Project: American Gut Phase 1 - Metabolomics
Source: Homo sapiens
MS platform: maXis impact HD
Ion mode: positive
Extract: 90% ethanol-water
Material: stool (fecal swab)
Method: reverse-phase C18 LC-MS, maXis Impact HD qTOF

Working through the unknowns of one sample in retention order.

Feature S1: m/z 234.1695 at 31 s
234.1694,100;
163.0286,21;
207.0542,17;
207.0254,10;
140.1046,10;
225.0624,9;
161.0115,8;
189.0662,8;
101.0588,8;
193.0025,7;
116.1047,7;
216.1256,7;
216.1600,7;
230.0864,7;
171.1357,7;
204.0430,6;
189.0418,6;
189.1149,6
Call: Formula: undetermined. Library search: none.

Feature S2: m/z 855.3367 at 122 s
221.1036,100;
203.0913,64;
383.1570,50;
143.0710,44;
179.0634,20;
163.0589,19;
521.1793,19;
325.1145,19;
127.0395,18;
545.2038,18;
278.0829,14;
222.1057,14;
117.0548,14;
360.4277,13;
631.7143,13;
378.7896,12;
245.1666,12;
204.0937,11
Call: Low-mass fragments fit 127.0395 C6H7O3+, 117.0548 C5H9O3+. Formula: undetermined. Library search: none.

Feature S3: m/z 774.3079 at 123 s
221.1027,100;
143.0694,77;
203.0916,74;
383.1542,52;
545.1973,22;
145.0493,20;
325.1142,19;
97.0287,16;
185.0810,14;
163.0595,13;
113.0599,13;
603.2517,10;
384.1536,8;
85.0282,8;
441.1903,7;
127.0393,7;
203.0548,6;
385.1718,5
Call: Low-mass fragments fit 127.0393 C6H7O3+, 113.0599 C6H9O2+, 97.0287 C5H5O2+, 85.0282 C4H5O2+. Formula: undetermined. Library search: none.

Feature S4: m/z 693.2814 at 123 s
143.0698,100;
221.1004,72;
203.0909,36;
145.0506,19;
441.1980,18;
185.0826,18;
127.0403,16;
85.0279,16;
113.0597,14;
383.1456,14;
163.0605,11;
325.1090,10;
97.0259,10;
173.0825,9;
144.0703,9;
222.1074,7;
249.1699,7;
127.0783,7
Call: Low-mass fragments fit 113.0597 C6H9O2+, 85.0279 C4H5O2+. Formula: undetermined. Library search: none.

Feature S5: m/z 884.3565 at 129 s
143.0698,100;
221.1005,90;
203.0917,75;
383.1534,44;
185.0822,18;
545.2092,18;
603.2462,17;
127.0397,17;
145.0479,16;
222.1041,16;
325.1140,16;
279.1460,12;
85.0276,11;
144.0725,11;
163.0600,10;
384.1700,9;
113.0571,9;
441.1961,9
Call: Low-mass fragments fit 85.0276 C4H5O2+. Formula: undetermined. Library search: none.

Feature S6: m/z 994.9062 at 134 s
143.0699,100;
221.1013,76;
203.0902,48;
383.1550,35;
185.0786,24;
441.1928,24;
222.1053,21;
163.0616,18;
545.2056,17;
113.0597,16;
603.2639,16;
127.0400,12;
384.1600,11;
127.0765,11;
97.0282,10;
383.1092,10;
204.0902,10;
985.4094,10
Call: Low-mass fragments fit 113.0597 C6H9O2+. Formula: undetermined. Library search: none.

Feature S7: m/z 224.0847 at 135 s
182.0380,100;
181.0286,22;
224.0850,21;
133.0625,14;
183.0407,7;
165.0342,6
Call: Precursor loses C3H6 to 182.0380. Ranked ion formulas (unconfirmed): C10H14N3OS+, score 0.14. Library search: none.

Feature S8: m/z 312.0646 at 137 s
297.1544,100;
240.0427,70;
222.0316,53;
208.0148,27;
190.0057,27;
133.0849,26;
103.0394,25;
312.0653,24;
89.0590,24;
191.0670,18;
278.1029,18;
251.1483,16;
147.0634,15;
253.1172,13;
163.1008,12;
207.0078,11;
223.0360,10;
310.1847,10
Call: Ion formula probably C12H14N3O5S+. (p = 0.58).
Peaks:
- 312.0653 precursor
- 240.0427 C9H10N3O3S+ loss of C3H4O2
- 222.0316 C9H8N3O2S+ loss of C3H6O3
- 207.0078 C5H7N2O5S+
- 191.0670 C6H11N2O5+
- 103.0394 C4H7O3+
- 89.0590 C4H9O2+
Chance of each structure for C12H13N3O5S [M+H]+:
- COC(=O)Nc1nc2ccc(S(=O)CCC(=O)O)cc2[nH]1 (in silico): 0.11
- none of these: 0.89

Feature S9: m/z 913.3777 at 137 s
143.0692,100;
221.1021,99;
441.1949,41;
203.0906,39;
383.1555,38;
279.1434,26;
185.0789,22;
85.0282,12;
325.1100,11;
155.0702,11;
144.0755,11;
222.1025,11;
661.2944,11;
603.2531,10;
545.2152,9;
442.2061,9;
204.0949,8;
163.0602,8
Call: Ion formula probably C36H65O26+. This scan alone may not settle the call. (p = 0.75).
Peaks:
- 441.1949 C18H33O12+
- 383.1555 C15H27O11+
- 279.1434 C12H23O7+
- 221.1021 C9H17O6+
- 203.0906 C9H15O5+
- 163.0602 C6H11O5+
- 155.0702 C8H11O3+
- 143.0692 C7H11O3+
- 85.0282 C4H5O2+
Chance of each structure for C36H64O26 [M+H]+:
- OCCC1OC(O)C(O)C(OC(O)C=C(OC2OC(CCO)C(O)C(OC(O)C=C(OC3OC(CO)(CCO)CC(O)C3O)C(O)CC(O)CO)C2O)C(O)CC(O)CO)C1O: 0.13
- none of these: 0.87

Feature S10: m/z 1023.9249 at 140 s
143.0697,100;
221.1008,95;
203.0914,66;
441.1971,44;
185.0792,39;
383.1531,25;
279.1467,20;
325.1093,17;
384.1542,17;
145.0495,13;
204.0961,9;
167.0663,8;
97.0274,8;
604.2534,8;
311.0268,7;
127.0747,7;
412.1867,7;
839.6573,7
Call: Formula: undetermined. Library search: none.

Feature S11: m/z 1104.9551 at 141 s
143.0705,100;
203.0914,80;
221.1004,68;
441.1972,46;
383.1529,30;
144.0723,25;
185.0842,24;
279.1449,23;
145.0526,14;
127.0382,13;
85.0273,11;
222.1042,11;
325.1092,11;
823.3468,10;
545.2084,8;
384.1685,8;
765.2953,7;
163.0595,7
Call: Low-mass fragments fit 143.0705 C7H11O3+. Formula: undetermined. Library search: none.

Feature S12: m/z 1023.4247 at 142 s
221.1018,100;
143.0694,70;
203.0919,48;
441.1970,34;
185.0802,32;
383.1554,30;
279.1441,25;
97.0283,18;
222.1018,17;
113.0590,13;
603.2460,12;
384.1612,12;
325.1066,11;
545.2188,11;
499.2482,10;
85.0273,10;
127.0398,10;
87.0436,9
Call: Low-mass fragments fit 87.0436 C4H7O2+. Formula: undetermined. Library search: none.

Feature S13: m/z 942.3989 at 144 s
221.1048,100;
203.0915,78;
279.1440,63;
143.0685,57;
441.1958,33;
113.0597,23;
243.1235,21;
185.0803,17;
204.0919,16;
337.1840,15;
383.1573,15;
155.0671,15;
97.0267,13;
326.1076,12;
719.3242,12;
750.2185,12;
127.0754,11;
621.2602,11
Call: Low-mass fragments fit 127.0754 C7H11O2+, 113.0597 C6H9O2+. Formula: undetermined. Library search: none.

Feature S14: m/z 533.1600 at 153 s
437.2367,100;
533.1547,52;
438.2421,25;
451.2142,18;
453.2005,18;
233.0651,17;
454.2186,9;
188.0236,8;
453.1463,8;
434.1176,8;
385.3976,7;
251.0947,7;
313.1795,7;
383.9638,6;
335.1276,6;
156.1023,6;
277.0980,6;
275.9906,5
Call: Precursor loses SO3 to 453.2005. Low-mass fragments fit 156.1023 C8H14NO2+. Formula: undetermined. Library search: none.

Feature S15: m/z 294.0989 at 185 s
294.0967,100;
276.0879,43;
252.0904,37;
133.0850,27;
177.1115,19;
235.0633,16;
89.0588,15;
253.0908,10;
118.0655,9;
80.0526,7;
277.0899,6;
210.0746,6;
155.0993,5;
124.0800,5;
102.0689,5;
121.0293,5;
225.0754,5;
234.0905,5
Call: Precursor loses H2O to 276.0879, C6H8O6 to 118.0655. Low-mass fragments fit 118.0655 C8H8N+, 89.0588 C4H9O2+. Commonly read as 89.0588 (polyethylene glycol unit), though other structures fit. Ranked ion formulas (unconfirmed): C11H20NO6S+, score 0.08. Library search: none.
